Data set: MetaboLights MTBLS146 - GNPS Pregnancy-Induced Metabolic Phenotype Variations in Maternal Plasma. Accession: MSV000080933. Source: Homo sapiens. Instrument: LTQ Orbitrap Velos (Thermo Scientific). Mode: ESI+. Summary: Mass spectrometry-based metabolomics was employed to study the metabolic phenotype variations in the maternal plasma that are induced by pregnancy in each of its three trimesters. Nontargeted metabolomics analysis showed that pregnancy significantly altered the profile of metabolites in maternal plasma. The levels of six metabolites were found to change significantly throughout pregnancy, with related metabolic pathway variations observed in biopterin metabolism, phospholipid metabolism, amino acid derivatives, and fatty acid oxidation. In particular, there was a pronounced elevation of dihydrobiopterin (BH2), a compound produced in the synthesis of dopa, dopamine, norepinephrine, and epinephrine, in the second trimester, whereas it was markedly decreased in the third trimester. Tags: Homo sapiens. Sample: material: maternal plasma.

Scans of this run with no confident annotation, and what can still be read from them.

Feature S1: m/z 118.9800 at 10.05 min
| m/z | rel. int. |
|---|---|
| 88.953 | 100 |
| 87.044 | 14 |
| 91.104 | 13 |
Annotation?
Reads as inorganic or metal-containing ion. A better scan would help confirm this. Confidence 0.78.

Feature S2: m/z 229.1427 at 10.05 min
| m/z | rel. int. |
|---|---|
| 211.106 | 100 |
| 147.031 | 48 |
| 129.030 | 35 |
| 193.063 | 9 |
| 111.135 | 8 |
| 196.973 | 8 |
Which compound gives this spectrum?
Tentative composition C12H21O4+. A better scan would help confirm this. Much of the strong signal is not assigned to this ion.

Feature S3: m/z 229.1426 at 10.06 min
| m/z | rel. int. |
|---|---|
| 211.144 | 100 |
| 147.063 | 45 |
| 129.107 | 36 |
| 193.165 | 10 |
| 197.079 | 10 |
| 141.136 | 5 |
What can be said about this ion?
Tentative composition C12H21O4+. A better scan would help confirm this. Much of the strong signal is not assigned to this ion.

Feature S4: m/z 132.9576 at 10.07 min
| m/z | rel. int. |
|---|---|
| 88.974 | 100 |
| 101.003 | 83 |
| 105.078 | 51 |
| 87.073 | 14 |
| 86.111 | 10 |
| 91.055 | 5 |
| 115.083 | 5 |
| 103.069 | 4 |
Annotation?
Reads as inorganic or metal-containing ion. A better scan would help confirm this. Confidence 0.66.

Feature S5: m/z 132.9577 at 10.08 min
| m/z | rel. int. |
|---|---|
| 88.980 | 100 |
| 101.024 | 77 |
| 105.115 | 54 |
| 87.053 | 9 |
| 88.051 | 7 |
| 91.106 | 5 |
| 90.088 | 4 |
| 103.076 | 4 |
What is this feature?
Reads as inorganic or metal-containing ion. A better scan would help confirm this. Confidence 0.75.

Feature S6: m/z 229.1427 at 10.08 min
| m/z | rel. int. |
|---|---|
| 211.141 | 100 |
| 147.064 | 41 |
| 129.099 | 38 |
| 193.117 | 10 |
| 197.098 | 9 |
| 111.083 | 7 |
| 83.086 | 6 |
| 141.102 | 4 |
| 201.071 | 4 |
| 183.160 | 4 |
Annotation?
Tentative composition C12H21O4+. A better scan would help confirm this. Much of the strong signal is not assigned to this ion.

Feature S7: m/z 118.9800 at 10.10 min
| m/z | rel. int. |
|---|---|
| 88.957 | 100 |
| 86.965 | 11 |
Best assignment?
Reads as inorganic or metal-containing ion. Confidence 0.80.

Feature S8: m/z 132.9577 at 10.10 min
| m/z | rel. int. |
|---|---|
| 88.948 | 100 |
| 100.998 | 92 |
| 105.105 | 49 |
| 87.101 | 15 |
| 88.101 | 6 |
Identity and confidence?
Reads as inorganic or metal-containing ion. A better scan would help confirm this. Confidence 0.70.

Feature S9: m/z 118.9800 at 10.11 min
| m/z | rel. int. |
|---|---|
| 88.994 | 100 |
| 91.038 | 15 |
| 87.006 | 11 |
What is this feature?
Reads as inorganic or metal-containing ion. A better scan would help confirm this. Confidence 0.78.

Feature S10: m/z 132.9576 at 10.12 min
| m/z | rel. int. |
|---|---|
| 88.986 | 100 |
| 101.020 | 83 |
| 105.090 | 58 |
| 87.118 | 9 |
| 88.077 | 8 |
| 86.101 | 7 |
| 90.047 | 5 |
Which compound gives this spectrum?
Reads as inorganic or metal-containing ion. A better scan would help confirm this. Confidence 0.72.

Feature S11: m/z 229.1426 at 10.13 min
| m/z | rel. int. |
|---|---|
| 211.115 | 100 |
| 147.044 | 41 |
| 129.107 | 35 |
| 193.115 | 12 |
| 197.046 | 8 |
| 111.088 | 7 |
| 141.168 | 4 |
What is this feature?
Tentative composition C12H21O4+. A better scan would help confirm this. Much of the strong signal is not assigned to this ion.

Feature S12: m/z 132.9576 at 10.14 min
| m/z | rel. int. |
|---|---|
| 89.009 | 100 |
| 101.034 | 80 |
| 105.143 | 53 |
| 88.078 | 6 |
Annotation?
Reads as inorganic or metal-containing ion. A better scan would help confirm this. Confidence 0.73.

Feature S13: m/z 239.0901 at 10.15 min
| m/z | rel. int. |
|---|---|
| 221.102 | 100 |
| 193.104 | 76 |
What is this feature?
Tentative composition C12H15O5+. A better scan would help confirm this. Much of the strong signal is not assigned to this ion.

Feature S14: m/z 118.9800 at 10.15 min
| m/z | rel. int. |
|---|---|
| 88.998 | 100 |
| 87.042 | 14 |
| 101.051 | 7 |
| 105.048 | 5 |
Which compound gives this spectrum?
Reads as inorganic or metal-containing ion. A better scan would help confirm this. Confidence 0.78.

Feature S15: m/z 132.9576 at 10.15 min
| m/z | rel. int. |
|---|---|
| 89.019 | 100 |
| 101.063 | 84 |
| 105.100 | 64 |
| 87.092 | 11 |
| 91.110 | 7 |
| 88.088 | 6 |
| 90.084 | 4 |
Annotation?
Reads as inorganic or metal-containing ion. A better scan would help confirm this. Confidence 0.72.

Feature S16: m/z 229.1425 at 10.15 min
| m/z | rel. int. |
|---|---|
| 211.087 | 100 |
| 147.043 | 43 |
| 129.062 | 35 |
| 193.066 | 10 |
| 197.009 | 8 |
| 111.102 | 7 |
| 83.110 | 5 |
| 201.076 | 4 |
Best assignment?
Tentative composition C12H21O4+. A better scan would help confirm this. Much of the strong signal is not assigned to this ion.

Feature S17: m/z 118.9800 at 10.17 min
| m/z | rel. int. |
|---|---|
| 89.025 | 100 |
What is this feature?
Reads as inorganic or metal-containing ion. A better scan would help confirm this. Confidence 0.78.

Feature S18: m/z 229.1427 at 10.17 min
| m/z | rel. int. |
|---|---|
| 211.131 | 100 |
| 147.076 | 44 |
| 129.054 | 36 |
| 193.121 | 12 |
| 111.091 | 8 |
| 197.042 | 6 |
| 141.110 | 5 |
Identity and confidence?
Tentative composition C12H21O4+. A better scan would help confirm this. Confidence 0.73.
Fragment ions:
- m/z 129.054 C6H9O3+
- m/z 193.121 C12H17O2+
- m/z 211.131 C12H19O3+

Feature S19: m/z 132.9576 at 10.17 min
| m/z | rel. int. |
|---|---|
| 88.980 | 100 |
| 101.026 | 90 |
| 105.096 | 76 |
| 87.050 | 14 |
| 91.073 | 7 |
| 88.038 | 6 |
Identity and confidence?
Reads as inorganic or metal-containing ion. A better scan would help confirm this. Confidence 0.77.

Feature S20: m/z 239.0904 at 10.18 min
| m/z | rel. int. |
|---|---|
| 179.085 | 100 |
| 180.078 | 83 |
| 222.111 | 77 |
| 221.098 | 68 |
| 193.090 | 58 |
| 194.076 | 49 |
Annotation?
Tentative composition C12H15O5+. A better scan would help confirm this. Much of the strong signal is not assigned to this ion.

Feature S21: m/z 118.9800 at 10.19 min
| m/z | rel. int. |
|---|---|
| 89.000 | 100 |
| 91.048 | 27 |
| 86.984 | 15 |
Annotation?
Reads as inorganic or metal-containing ion. A better scan would help confirm this. Confidence 0.78.

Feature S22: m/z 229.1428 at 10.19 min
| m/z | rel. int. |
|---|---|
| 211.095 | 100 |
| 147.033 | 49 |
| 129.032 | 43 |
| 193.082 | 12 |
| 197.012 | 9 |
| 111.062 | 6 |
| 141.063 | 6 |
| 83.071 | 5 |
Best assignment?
Tentative composition C12H21O4+. A better scan would help confirm this. Much of the strong signal is not assigned to this ion.

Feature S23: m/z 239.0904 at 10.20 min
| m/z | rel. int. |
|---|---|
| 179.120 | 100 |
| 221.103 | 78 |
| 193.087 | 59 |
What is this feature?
Tentative composition C12H15O5+. A better scan would help confirm this. Much of the strong signal is not assigned to this ion.

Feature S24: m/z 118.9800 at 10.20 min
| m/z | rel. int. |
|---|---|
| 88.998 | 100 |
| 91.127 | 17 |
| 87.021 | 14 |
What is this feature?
Reads as inorganic or metal-containing ion. A better scan would help confirm this. Confidence 0.78.

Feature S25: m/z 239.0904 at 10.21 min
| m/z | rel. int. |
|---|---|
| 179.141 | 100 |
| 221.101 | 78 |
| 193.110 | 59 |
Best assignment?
Tentative composition C12H15O5+. A better scan would help confirm this. Much of the strong signal is not assigned to this ion.
